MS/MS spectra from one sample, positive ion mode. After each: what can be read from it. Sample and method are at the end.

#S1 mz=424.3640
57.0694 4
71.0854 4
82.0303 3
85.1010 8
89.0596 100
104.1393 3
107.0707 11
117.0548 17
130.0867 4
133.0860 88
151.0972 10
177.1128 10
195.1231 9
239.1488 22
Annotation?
Fragment formulas: 239.1488 C10H23O6+, 151.0972 C6H15O4+, 117.0548 C5H9O3+, 107.0707 C4H11O3+. [M+NH4]+ of C22H46O6; probably Laureth-5, CCCCCCCCCCCCOCCOCCOCCOCCOCCO or a near isomer. Likely class: Organooxygen compounds. Elutes at 19.2 min.
Candidates for C22H46O6 [M+NH4]+, with the chance of each: Laureth-5, CCCCCCCCCCCCOCCOCCOCCOCCOCCO: 42%; CCCCCCCCCCC(C)OCCOCCOCCOCCOCCO: 17%; CCCCCCCCCC(CC)OCCOCCOCCOCCOCCO: 9%; CCCCCCCC(CCCC)OCCOCCOCCOCCOCCO: 4%; none of these: 28%

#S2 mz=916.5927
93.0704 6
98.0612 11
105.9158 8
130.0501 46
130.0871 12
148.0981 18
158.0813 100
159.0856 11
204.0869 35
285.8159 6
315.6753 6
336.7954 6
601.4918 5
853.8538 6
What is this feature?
Fragments with one fitting formula: 158.0813 C7H12NO3+, 130.0501 C5H8NO3+, 93.0704 C7H9+. Elutes at 21.2 min.

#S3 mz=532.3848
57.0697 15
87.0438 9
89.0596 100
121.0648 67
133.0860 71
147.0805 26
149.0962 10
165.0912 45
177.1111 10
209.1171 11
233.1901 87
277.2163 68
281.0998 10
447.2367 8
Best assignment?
Peaks explained: 277.2163 C18H29O2+, 233.1901 C16H25O+, 121.0648 C8H9O+. [M+NH4]+ of C28H50O8, probably CC(C)(C)CC(C)(C)c1ccc(OCCOCCOCCOCCOCCOCCOCCO)cc1. Likely class: Benzene and substituted derivatives. Elutes at 18.8 min.
Candidates for C28H50O8 [M+NH4]+, with the chance of each: CC(C)(C)CC(C)(C)c1ccc(OCCOCCOCCOCCOCCOCCOCCO)cc1: 77%; none of these: 23%

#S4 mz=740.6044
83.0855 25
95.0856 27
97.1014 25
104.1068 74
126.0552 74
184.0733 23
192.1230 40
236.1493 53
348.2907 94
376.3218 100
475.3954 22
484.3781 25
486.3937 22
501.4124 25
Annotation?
Tentative composition C43H82NO8+. Elutes at 21.7 min.

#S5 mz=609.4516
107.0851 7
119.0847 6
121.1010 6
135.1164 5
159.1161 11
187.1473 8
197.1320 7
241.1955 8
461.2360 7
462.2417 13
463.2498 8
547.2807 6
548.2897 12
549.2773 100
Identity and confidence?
Fragments with one fitting formula: 135.1164 C10H15+, 121.1010 C9H13+, 107.0851 C8H11+. Elutes at 21.9 min.

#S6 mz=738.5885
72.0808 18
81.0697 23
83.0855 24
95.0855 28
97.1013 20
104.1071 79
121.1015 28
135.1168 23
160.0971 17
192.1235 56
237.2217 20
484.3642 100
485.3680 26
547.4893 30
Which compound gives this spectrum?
Candidate ion formulas, none certain: C43H80NO8+, score 0.87. Top candidate: [M+H]+ of C43H79NO8. Assuming C43H80NO8+: fragments: 484.3642 C27H50NO6+, 192.1235 C8H18NO4+, 104.1071 C5H14NO+. Elutes at 20.8 min.

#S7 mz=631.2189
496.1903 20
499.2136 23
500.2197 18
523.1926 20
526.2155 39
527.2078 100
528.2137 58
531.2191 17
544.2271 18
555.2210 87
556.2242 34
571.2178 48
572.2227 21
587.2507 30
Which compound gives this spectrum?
Tentative composition C36H31N4O7+. This scan alone may not settle the call. Elutes at 21.1 min.

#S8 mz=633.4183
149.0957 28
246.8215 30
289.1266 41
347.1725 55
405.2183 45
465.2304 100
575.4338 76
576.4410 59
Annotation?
Composition C31H62NaO11+; not identified further. This ion alone may not settle the call. Elutes at 20.0 min.

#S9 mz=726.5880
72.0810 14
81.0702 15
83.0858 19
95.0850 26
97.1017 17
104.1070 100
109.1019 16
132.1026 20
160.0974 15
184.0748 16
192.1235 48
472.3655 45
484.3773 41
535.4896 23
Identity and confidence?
Fragment formulas: 192.1235 C8H18NO4+, 97.1017 C7H13+, 95.0850 C7H11+, 83.0858 C6H11+. Tentative composition C42H80NO8+. Elutes at 21.0 min.

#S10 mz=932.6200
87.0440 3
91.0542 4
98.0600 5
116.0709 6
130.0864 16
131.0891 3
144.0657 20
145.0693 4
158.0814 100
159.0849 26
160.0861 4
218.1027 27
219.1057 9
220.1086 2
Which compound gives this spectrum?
Fragments with one fitting formula: 158.0814 C7H12NO3+, 144.0657 C6H10NO3+, 130.0864 C6H12NO2+. Elutes at 20.5 min.

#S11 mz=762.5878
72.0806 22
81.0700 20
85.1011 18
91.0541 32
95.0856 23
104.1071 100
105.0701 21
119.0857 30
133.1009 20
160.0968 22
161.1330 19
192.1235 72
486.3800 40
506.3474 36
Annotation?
Fragments with one fitting formula: 119.0857 C9H11+, 104.1071 C5H14NO+, 91.0541 C7H7+. Possible markers: 104.1071 (choline), 91.0541 (benzyl or tropylium). Elutes at 20.8 min.

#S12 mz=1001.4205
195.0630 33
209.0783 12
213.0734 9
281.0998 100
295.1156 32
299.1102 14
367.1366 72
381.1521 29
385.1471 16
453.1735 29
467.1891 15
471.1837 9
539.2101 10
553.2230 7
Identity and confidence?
Tentative composition C45H70NaO23+. Elutes at 19.0 min.

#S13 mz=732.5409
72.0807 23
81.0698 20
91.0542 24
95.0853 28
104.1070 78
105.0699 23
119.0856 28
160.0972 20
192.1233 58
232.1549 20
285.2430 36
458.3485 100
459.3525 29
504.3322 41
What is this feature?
Likely formula C43H73NO8 ([M+H]+, ion C43H74NO8+). Elutes at 20.1 min.

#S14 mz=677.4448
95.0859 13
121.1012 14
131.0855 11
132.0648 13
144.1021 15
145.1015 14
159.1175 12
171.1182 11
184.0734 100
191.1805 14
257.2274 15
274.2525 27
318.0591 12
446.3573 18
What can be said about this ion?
Fragments with one fitting formula: 145.1015 C11H13+, 144.1021 C7H14NO2+, 121.1012 C9H13+. Elutes at 19.9 min.

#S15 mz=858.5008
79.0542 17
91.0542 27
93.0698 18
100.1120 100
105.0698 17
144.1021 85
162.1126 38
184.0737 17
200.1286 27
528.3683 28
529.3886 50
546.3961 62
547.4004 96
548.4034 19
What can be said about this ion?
Composition C47H72NO13+; not identified further. This scan alone may not settle the call. Elutes at 20.5 min.

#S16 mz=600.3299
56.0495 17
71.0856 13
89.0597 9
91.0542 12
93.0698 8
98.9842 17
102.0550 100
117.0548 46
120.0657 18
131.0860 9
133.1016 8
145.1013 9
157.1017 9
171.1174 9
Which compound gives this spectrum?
Candidate ion formulas, none certain: C30H51NO9P+, score 0.58. Top candidate: [M+H]+ of C30H50NO9P. Assuming C30H51NO9P+: assigned ions: 120.0657 C4H10NO3+, 117.0548 C5H9O3+, 102.0550 C4H8NO2+. Elutes at 19.4 min.

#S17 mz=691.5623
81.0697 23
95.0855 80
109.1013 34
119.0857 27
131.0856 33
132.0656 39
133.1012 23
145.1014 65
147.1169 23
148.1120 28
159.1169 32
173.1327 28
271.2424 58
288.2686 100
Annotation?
Fragments with one fitting formula: 145.1014 C11H13+, 132.0656 C5H10NO3+, 95.0855 C7H11+. Candidate ion formulas, none certain: C41H75N2O6+, score 0.55. Elutes at 20.1 min.

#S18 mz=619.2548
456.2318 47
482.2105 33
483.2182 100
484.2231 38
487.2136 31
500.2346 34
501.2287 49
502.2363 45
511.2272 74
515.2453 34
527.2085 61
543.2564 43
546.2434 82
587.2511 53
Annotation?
Mass differences fit C5H8O4 to 487.2136. Likely formula C36H34N4O6 ([M+H]+, ion C36H35N4O6+). This scan alone may not settle the call. Elutes at 21.3 min.

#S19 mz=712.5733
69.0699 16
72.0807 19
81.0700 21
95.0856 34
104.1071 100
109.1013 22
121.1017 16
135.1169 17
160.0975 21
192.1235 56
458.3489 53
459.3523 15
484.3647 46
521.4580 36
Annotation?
Tentative composition C41H78NO8+. Elutes at 20.7 min.

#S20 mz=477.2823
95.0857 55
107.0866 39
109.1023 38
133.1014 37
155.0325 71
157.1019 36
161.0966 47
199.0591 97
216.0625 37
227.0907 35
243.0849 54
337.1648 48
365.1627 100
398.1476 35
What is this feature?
Tentative composition C25H42NaO7+. This scan alone may not settle the call. Elutes at 19.8 min.

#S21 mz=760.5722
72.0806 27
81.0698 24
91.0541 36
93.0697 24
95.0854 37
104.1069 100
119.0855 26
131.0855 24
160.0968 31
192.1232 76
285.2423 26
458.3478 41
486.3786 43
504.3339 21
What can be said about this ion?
Likely formula C45H77NO8 ([M+H]+, ion C45H78NO8+). Likely class: Glycerolipids. Elutes at 20.5 min.

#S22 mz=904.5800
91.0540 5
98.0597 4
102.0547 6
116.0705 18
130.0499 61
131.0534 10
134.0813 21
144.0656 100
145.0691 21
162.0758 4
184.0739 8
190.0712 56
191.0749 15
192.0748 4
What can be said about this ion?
Fragments with one fitting formula: 144.0656 C6H10NO3+, 134.0813 C5H12NO3+, 130.0499 C5H8NO3+. Elutes at 21.2 min.

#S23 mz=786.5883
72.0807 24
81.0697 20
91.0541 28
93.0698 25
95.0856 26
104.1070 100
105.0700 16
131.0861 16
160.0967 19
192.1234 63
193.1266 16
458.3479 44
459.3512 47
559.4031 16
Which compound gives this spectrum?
Tentative composition C47H80NO8+. Elutes at 20.6 min.

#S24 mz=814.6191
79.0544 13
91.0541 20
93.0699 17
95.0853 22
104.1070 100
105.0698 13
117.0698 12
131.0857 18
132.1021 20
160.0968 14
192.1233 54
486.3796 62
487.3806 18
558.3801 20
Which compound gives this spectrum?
Fragments with one fitting formula: 132.1021 C6H14NO2+, 104.1070 C5H14NO+, 95.0853 C7H11+. Possible markers: 104.1070 (choline). Elutes at 21.3 min.

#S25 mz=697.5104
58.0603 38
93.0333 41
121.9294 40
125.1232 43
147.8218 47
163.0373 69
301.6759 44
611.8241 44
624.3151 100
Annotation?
Tentative composition C36H73O12+. This scan alone may not settle the call. Elutes at 19.6 min.

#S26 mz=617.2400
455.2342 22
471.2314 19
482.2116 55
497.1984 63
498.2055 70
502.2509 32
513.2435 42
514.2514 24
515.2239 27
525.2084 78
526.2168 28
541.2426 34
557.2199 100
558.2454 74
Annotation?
Mass differences fit C2H4O2 to 557.2199. Candidate ion formulas, none certain: C31H36F3N4O4S+, score 0.25. Elutes at 21.6 min.

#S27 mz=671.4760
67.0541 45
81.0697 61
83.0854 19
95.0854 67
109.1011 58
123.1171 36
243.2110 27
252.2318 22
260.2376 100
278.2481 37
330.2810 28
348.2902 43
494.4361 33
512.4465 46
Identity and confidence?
Tentative composition C36H68N2O7P+. This ion alone may not settle the call. Elutes at 21.4 min.

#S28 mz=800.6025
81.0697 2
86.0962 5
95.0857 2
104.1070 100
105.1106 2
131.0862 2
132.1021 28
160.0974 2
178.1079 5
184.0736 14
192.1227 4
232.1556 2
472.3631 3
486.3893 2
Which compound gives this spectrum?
Assigned ions: 132.1021 C6H14NO2+, 104.1070 C5H14NO+. Tentative composition C48H82NO8+. Elutes at 20.9 min.

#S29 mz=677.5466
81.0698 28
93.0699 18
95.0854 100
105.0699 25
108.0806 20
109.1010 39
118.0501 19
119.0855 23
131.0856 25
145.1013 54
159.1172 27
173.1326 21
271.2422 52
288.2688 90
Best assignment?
Candidate ion formulas, none certain: C40H73N2O6+, score 0.57. Assuming C40H73N2O6+: main product ions: 288.2688 C20H34N+, 271.2422 C20H31+, 145.1013 C11H13+, 95.0854 C7H11+. Elutes at 21.0 min.

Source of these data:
Source given for the study: environmental samples
Mass spectrometer: Q Exactive
Preparation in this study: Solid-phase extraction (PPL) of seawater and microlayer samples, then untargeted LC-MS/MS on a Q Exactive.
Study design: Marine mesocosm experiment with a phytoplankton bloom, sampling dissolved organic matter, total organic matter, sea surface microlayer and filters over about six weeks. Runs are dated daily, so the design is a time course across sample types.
Setting: seaspray mesocosm
Material: total organic matter
Extract: solid-phase extraction (PPL)
Project: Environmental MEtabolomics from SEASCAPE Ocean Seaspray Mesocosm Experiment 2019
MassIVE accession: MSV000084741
